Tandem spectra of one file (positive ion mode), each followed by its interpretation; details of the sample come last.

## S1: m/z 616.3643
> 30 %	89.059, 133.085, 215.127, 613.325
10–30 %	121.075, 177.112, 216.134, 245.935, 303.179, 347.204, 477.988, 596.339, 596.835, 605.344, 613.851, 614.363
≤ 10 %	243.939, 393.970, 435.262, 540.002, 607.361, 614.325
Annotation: By mass alone: 121.075 C7H9N2+, 89.059 C4H9O2+. Commonly read as 89.059 (polyethylene glycol unit), though other structures fit. No confident formula. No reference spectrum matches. RT 4.0 min.

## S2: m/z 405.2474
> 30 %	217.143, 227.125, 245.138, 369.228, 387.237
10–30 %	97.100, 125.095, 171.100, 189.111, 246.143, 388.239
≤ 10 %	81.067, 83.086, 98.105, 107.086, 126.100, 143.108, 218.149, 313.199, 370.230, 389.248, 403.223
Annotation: Ion formula probably C20H37O8+. This scan alone may not settle the call. Confidence 0.79. RT 4.0 min.

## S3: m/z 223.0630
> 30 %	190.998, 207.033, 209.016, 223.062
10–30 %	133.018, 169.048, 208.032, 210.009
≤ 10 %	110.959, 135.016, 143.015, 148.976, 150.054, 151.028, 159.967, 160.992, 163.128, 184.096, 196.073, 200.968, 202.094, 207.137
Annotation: Reads as siloxane background ion. This scan alone may not settle the call. Confidence 0.93. RT 4.2 min.

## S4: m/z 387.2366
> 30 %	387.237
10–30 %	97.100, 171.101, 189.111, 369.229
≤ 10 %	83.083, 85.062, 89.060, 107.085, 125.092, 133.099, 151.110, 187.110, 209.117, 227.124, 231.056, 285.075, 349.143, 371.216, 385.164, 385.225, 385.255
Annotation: Ion formula probably C20H35O7+. This scan alone may not settle the call. RT 4.0 min.

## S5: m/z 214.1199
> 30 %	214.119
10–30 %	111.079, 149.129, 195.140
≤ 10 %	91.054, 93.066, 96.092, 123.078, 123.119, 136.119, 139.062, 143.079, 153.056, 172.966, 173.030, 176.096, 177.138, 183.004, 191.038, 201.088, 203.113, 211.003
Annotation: Ion formula C12H17NNaO+; adduct and structure open. This ion alone may not settle the call. RT 4.0 min.

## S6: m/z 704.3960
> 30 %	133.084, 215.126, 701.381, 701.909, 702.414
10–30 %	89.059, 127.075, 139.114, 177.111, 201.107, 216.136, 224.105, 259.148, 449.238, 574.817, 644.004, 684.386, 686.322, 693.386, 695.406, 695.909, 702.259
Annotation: Neutral losses: HF to 684.386. By mass alone: 127.075 C7H11O2+, 89.059 C4H9O2+. No confident formula. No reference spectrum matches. RT 4.1 min.

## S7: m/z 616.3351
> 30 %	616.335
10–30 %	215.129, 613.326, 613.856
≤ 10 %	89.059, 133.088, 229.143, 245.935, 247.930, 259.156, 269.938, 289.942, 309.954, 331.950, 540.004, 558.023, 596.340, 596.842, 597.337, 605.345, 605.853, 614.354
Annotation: By mass alone: 89.059 C4H9O2+. Commonly read as 89.059 (polyethylene glycol unit), though other structures fit. No confident formula. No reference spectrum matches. RT 4.0 min.

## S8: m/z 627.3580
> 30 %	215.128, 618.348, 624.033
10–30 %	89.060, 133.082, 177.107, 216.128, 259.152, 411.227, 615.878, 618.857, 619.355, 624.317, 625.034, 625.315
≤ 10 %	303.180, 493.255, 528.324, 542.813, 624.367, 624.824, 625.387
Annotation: No confident formula. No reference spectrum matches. RT 4.0 min.

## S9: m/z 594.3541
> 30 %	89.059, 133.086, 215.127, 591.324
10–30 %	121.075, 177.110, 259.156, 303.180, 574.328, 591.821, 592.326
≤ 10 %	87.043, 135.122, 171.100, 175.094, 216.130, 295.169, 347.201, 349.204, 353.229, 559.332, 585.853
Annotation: By mass alone: 133.086 C6H13O3+, 121.075 C7H9N2+, 89.059 C4H9O2+. Commonly read as 133.086 (polyethylene glycol unit), 89.059 (polyethylene glycol unit), though other structures fit. No confident formula. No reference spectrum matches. RT 4.0 min.

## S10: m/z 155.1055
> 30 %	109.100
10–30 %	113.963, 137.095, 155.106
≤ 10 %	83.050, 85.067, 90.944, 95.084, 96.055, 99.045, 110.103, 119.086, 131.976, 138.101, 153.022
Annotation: Neutral losses: H2O to 137.095, CH2O2 to 109.100. By mass alone: 137.095 C9H13O+, 109.100 C8H13+, 95.084 C7H11+. No confident formula. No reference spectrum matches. RT 4.1 min.

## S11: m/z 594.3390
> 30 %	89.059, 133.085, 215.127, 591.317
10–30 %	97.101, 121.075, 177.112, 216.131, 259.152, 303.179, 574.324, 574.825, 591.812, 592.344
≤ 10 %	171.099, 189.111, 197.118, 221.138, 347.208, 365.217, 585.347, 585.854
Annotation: By mass alone: 97.101 C7H13+, 89.059 C4H9O2+. Commonly read as 89.059 (polyethylene glycol unit), though other structures fit. No confident formula. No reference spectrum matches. RT 4.0 min.

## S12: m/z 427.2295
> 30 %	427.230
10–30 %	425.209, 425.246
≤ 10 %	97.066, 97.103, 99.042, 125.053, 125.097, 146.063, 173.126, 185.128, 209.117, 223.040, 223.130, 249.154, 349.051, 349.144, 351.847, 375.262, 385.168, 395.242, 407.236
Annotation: Ion formula probably C20H36NaO8+. This scan alone may not settle the call. RT 4.0 min.

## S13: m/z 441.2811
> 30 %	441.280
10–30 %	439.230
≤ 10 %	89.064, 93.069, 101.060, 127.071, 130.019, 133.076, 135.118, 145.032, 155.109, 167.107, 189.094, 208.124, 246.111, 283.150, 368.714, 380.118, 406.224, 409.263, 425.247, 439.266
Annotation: By mass alone: 133.076 C8H9N2+, 101.060 C5H9O2+, 93.069 C7H9+. No confident formula. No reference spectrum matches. RT 4.1 min.

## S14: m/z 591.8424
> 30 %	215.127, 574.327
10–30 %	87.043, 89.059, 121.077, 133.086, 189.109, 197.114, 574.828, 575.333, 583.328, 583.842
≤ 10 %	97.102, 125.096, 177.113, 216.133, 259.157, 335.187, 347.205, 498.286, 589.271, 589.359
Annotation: By mass alone: 125.096 C8H13O+, 89.059 C4H9O2+, 87.043 C4H7O2+. No confident formula. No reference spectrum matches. RT 4.0 min.

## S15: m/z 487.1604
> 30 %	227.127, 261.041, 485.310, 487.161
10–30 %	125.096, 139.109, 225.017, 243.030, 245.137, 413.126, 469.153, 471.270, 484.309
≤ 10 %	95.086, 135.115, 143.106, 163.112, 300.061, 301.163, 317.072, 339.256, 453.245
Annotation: By mass alone: 143.106 C8H15O2+, 125.096 C8H13O+, 95.086 C7H11+. No confident formula. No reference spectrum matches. RT 4.2 min.

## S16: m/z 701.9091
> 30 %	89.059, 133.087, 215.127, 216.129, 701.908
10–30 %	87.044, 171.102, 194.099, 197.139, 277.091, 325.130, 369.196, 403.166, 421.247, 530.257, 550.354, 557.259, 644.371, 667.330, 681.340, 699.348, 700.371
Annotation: By mass alone: 89.059 C4H9O2+, 87.044 C4H7O2+. Commonly read as 89.059 (polyethylene glycol unit), though other structures fit. No confident formula. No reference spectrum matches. RT 4.1 min.

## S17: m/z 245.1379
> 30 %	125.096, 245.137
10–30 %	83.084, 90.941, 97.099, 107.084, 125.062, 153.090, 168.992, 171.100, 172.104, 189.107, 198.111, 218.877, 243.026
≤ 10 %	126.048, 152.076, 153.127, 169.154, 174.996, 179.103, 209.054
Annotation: Neutral losses: C6H10O5 to 83.084. Peaks explained: 171.100 C9H15O3+, 153.127 C10H17O+, 153.090 C9H13O2+, 125.096 C8H13O+, 107.084 C8H11+, 83.084 C6H11+. Ion formula C12H21O5+; adduct and structure open. RT 4.1 min.

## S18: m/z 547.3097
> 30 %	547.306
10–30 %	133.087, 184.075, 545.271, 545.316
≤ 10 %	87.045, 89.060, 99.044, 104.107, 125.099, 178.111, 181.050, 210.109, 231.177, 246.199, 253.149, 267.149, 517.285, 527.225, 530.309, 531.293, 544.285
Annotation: By mass alone: 104.107 C5H14NO+, 99.044 C5H7O2+. Commonly read as 104.107 (choline), though other structures fit. No confident formula. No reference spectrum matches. RT 4.2 min.

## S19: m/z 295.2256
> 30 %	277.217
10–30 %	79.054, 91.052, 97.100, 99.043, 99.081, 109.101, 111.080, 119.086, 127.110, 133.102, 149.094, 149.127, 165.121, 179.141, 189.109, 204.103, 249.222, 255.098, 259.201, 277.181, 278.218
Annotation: Ion formula C18H31O3+; adduct and structure open. This scan alone may not settle the call. RT 4.0 min.

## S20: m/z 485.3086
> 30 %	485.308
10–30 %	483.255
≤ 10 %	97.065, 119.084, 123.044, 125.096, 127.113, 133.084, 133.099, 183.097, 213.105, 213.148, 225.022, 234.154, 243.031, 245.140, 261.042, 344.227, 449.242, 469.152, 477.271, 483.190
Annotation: By mass alone: 125.096 C8H13O+, 123.044 C7H7O2+. No confident formula. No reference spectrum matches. RT 4.2 min.

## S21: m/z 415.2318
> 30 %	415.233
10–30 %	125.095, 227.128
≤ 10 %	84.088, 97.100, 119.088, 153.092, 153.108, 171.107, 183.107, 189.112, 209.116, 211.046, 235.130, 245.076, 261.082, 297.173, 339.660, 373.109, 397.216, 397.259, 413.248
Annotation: By mass alone: 97.100 C7H13+. No confident formula. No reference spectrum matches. RT 4.2 min.

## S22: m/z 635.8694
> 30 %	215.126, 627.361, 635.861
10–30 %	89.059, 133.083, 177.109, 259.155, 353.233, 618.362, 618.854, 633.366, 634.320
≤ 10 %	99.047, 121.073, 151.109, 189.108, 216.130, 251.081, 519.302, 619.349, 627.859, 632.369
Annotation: By mass alone: 89.059 C4H9O2+. No confident formula. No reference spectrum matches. RT 4.0 min.
